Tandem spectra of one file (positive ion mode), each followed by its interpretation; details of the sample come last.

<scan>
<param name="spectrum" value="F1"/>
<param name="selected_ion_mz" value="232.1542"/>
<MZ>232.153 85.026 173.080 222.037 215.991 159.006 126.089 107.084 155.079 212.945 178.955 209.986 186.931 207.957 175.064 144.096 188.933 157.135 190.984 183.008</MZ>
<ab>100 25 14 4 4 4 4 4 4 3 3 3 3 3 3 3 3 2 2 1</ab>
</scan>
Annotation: Tentative composition C11H22NO4+. Retention 103 s.

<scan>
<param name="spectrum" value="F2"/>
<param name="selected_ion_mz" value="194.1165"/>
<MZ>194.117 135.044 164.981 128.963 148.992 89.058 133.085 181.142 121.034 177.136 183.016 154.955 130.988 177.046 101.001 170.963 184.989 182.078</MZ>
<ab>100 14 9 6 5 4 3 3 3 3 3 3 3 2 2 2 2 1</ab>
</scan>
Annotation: Tentative composition C11H16NO2+. A better scan would help confirm this. Retention 99 s.

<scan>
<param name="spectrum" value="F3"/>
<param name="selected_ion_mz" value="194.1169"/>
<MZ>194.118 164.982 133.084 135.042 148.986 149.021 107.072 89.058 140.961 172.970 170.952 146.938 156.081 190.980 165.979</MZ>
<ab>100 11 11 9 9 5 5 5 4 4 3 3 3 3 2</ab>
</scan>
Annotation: Tentative composition C11H16NO2+. Retention 97 s.

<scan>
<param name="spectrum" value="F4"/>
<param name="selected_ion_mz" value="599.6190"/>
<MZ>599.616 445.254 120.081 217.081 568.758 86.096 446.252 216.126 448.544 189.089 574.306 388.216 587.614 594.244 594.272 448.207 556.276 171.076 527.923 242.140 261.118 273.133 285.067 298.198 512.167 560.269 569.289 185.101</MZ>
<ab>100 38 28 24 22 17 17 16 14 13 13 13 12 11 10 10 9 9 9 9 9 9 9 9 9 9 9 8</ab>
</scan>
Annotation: No confident formula. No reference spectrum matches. Retention 118 s.

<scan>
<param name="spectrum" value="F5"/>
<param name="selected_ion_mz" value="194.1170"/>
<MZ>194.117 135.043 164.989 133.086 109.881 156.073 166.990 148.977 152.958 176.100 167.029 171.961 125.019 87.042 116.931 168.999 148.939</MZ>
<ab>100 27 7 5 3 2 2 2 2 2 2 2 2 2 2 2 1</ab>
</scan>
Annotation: Tentative composition C11H16NO2+. Retention 101 s.
Assigned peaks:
  m/z 135.043 C8H7O2+
  m/z 194.117 precursor

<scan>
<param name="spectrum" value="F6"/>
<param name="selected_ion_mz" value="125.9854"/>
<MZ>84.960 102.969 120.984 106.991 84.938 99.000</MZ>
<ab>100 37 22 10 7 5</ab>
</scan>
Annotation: Likely calcium adduct ion: CaC3H4NO2+. Retention 93 s.

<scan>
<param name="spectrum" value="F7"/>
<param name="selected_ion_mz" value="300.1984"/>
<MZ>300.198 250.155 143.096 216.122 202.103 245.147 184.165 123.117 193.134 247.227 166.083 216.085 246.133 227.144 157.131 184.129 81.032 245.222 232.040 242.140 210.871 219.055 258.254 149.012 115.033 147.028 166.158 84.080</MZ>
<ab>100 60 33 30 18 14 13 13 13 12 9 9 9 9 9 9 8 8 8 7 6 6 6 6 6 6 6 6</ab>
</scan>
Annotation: No confident formula. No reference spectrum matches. Retention 118 s.

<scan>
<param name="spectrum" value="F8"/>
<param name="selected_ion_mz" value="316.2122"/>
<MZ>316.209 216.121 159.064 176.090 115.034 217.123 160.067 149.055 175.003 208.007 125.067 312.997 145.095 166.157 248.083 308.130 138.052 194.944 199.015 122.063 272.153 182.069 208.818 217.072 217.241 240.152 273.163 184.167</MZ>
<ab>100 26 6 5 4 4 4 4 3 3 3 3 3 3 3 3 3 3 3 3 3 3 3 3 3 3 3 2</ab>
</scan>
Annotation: Likely formula C16H29NO5 ([M+H]+, ion C16H30NO5+). Retention 115 s.

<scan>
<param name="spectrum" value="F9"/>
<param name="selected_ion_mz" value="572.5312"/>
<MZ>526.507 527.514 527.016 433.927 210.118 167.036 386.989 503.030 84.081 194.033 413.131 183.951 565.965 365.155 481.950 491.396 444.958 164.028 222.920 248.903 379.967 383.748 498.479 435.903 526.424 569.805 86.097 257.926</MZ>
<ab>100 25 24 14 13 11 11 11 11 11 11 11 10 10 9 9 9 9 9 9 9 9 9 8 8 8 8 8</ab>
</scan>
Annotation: No confident formula. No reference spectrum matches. Retention 113 s.

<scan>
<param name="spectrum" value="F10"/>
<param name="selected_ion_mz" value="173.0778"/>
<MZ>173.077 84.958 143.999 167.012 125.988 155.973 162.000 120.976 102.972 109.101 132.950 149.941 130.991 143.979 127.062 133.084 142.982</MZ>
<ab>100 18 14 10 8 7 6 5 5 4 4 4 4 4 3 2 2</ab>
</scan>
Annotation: Reads as inorganic or metal-containing ion. A better scan would help confirm this. Retention 91 s.

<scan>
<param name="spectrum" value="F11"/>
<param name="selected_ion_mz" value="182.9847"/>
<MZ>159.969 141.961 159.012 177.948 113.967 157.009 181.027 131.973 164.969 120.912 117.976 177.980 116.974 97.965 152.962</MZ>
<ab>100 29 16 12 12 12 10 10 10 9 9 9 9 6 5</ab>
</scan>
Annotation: Reads as inorganic or metal-containing ion. A better scan would help confirm this. Retention 116 s.

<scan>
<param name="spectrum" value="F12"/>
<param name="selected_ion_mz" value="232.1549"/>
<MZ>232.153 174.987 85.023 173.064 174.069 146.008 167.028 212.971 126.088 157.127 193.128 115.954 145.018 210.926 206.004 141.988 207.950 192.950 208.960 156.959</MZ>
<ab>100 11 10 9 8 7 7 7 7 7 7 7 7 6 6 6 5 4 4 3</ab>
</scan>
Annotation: Tentative composition C11H22NO4+. A better scan would help confirm this. Retention 102 s.

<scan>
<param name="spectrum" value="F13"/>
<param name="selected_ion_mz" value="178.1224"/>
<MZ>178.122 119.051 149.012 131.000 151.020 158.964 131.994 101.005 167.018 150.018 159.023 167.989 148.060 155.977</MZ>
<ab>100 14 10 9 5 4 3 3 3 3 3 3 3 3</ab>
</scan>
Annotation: Composition C11H16NO+; not identified further. A better scan would help confirm this. Retention 99 s.

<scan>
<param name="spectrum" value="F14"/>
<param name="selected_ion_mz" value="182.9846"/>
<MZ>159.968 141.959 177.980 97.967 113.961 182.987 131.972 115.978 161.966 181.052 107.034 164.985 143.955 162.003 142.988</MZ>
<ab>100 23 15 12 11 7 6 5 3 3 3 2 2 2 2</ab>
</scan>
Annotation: Reads as inorganic or metal-containing ion. Retention 95 s.

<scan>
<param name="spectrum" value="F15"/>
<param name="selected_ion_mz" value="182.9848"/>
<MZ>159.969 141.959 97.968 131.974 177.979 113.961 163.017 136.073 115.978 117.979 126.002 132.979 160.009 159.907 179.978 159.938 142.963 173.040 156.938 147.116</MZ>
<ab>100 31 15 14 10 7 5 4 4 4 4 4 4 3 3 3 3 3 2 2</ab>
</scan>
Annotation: Reads as inorganic or metal-containing ion. Retention 92 s.

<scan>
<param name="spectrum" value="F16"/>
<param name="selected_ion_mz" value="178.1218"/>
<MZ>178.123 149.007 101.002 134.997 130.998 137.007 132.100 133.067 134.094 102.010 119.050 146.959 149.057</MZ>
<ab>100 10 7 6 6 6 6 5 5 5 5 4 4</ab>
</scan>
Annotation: Tentative composition C11H16NO+. A better scan would help confirm this. Retention 108 s.

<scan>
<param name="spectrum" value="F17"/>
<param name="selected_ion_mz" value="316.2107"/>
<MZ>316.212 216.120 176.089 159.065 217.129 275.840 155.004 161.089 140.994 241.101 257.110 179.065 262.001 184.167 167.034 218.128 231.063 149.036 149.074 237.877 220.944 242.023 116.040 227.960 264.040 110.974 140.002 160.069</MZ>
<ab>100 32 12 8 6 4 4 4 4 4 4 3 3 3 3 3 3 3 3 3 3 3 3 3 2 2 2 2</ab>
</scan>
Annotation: Tentative composition C16H30NO5+. A better scan would help confirm this. Retention 113 s.

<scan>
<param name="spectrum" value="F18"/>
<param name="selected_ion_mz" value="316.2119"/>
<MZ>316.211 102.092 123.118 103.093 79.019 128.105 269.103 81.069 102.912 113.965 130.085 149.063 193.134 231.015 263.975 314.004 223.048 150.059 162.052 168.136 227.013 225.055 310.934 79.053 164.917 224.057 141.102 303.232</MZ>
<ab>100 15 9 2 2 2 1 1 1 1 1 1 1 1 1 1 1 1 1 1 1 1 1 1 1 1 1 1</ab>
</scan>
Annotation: Tentative composition C16H30NO5+. A better scan would help confirm this. Retention 117 s.
Assigned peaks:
  m/z 79.053 C6H7+
  m/z 81.069 C6H9+
  m/z 102.092 C5H12NO+
  m/z 123.118 C9H15+
  m/z 130.085 C6H12NO2+
  m/z 316.211 precursor
Ranked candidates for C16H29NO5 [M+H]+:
  COC(=O)CCC(=O)OCCN1C(C)(C)CC(O)CC1(C)C: 0.15
  C=C(CC(=O)OC)OOCCN1C(C)(C)CC(O)CC1(C)C: 0.10
  not listed: 0.75

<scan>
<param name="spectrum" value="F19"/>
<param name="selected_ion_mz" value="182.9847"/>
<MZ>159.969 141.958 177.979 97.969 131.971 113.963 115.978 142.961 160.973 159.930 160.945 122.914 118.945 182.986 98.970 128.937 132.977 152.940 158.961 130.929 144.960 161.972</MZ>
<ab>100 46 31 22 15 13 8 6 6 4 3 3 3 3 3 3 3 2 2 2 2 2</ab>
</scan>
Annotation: Reads as inorganic or metal-containing ion. Retention 94 s.

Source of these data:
Sample origin: Mus musculus
MS platform: maXis
Project: CalTech murine model autism study
Keywords: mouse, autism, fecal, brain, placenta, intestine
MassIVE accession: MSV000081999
